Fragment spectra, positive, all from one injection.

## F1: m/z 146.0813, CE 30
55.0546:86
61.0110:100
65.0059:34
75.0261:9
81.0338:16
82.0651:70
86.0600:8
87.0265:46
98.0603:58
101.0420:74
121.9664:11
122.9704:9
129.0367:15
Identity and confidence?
The ion is C6H12NO3+. The spectrum may be mixed. Retention time: 0.2 min.

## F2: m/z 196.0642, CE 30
81.0700:20 = C6H9+ (H5NO4S lost)
84.0445:22 = C4H6NO+ (C2H8O3S lost)
95.0855:23
196.0646:100 = C6H14NO4S+ precursor
Identity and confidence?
Best ion formula, uncertain: C6H14NO4S+. This scan alone may not settle the call. (p = 0.87) The spectrum may be mixed. Retention time: 0.2 min.

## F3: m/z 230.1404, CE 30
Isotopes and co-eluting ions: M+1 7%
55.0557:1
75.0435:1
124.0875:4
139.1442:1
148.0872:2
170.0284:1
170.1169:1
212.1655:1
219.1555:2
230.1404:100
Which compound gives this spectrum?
Best ion formula, uncertain: C12H16N5+. This scan alone may not settle the call. Retention time: 0.2 min.

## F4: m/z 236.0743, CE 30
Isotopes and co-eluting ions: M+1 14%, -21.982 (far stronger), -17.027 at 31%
87.8663:8
141.0013:14 = C6H5O2S+ (C6H9N lost)
141.1372:9
165.7953:8
175.0917:10
216.8732:34
219.0479:100 = C12H11O2S+ (NH3 lost)
What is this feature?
Best ion formula, uncertain: C12H14NO2S+. (p = 0.88). Retention time: 0.2 min.

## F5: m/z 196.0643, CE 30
81.0700:22 = C6H9+ (H5NO4S lost)
84.0446:26 = C4H6NO+ (C2H8O3S lost)
95.0857:24
196.0648:100 = C6H14NO4S+ precursor
Identity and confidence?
Likely MES, O=S(=O)(O)CCN1CCOCC1 (C6H13NO4S, [M+H]+). This scan alone may not settle the call. (p = 0.88) The spectrum may be mixed. Retention time: 0.1 min.
Chance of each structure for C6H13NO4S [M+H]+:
MES, O=S(=O)(O)CCN1CCOCC1 88%
something else 12%

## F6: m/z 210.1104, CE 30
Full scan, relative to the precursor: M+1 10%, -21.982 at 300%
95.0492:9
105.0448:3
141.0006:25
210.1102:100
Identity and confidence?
The ion is C9H17NNaO3+. This ion alone may not settle the call. Retention time: 0.2 min.

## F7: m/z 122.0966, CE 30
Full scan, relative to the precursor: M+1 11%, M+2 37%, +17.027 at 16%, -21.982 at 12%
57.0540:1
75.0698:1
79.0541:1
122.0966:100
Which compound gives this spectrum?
The ion is C8H12N+. Retention time: 0.1 min.

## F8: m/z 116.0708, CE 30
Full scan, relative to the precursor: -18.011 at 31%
70.0653:100 = C4H8N+ (CH2O2 lost)
74.0964:8
116.0706:17 = C5H10NO2+ precursor
What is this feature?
Likely Proline, O=C(O)C1CCCN1 or a close isomer (C5H9NO2, [M+H]+). (p = 0.79). Retention time: 0.2 min.
Chance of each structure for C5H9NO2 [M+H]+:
Proline, O=C(O)C1CCCN1 43%
2-(prop-1-enylamino)acetic acid, CC=CNCC(=O)O 3%
something else 54%

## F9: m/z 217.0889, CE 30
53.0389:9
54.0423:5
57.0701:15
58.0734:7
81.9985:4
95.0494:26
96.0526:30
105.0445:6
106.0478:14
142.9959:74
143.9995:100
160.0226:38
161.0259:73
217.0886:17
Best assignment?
Reads as magnesium adduct ion (MgC4H16N3O4Na+). (p = 0.55). Retention time: 0.2 min.

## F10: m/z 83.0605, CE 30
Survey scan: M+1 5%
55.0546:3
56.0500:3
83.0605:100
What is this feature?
C4H7N2+; most likely C4H6N2 as [M+H]+. No structure assigned. Retention time: 0.1 min.

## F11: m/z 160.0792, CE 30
53.0390:19 = C4H5+ (C3H9NOS lost)
55.0546:4 = C4H7+ (C3H7NOS lost)
61.0109:18 = C2H5S+ (C5H9NO lost)
65.0059:16 = CH5OS+ (C6H9N lost)
67.0544:28 = C5H7+ (C2H7NOS lost)
69.0701:29 = C5H9+ (C2H5NOS lost)
77.0387:6 = C6H5+ (CH9NOS lost)
79.0544:5 = C6H7+ (CH7NOS lost)
83.0856:4
94.0657:3
95.0493:100 = C6H7O+ (CH7NS lost)
96.0808:82 = C6H10N+ (CH4OS lost)
103.0768:3
105.0449:36
114.0546:3
114.0915:3
115.0578:11 = C6H11S+ (CH3NO lost)
125.0599:3
125.0965:4
142.9961:66
160.0788:68 = C7H14NOS+ precursor
Identity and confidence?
Tentatively 6-methylsulfinylhexanenitrile, C[S+]([O-])CCCCCC#N or a related isomer (C7H13NOS, [M+H]+). (p = 0.51). Retention time: 0.2 min.
Chance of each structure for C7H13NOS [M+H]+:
6-methylsulfinylhexanenitrile, C[S+]([O-])CCCCCC#N 37%
6-(methylthio)hexanenitrile oxide, CSCCCCCC#[N+][O-] 7%
something else 56%

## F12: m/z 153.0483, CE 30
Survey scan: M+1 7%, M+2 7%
55.0184:4
67.0544:9 = C5H7+ (C2H2N2S lost)
79.0542:34 = C6H7+ (CH2N2S lost)
80.0578:5
94.0653:100 = C6H8N+ (CHNS lost)
97.1014:7
107.0857:43
111.0805:4
111.1214:5
125.0963:59
125.1154:8
135.0810:16
136.0219:72 = C7H6NS+ (NH3 lost)
140.0775:5
153.0484:93 = C7H9N2S+ precursor
What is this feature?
Tentatively 1-Phenyl-2-thiourea, NC(=S)Nc1ccccc1 (C7H8N2S, [M+H]+). (p = 0.69). Retention time: 0.2 min.
Chance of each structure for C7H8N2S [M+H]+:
1-Phenyl-2-thiourea, NC(=S)Nc1ccccc1 69%
something else 31%

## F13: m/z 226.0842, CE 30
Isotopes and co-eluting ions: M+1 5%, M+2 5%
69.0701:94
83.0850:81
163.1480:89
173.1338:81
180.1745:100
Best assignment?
The ion is C9H17KNO3+. This ion alone may not settle the call. Retention time: 0.2 min.

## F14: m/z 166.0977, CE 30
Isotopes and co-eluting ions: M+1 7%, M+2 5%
120.0812:11
124.0871:100 = C6H10N3+ (C2H2O lost)
125.0711:9 = C6H9N2O+ (C2H3N lost)
166.0980:40 = C8H12N3O+ precursor
Annotation?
C8H12N3O+; most likely C8H11N3O as [M+H]+. No structure assigned. (p = 0.86). Retention time: 0.1 min.

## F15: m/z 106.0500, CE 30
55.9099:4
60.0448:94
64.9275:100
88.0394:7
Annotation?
C3H8NO3+; most likely C3H7NO3 as [M+H]+. No structure assigned. Much of the strong signal is not assigned to this ion. Retention time: 0.2 min.

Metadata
Organism or sample type: Arabidopsis thaliana
Mass spectrometer: Thermo Q Exactive HF hybrid Orbitrap
This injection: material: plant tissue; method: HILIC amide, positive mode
Study: Arabidopsis Nit1 knockout metabolomics
